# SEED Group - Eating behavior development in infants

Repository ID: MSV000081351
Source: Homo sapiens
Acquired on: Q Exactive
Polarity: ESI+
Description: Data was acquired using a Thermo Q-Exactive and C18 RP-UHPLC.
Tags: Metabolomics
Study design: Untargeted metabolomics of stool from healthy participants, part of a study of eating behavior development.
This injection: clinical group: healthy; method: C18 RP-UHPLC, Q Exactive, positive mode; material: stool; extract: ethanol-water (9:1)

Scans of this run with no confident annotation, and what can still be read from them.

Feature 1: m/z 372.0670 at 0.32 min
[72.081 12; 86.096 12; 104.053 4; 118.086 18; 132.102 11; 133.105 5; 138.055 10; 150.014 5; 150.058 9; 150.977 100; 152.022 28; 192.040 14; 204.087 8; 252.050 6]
Small ions: 138.055 C7H8NO2+, 132.102 C6H14NO2+, 118.086 C5H12NO2+, 86.096 C5H12N+, 72.081 C4H10N+. Formula: undetermined. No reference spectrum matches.

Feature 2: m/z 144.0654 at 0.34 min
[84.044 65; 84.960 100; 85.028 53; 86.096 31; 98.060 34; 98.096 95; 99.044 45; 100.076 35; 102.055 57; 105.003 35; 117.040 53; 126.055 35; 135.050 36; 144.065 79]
The ion is C6H10NO3+. Possibly formed in the source. Estimated probability 0.99.
Peak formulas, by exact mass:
84.044: C4H6NO+
85.028: C4H5O2+
98.060: C5H8NO+
99.044: C5H7O2+
100.076: C5H10NO+
102.055: C4H8NO2+
126.055: C6H8NO2+
144.065: C6H10NO3+ precursor

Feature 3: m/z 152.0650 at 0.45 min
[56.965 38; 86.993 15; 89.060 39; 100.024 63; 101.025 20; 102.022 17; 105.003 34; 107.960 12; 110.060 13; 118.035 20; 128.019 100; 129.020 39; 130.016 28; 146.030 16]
Formula: undetermined. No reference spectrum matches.
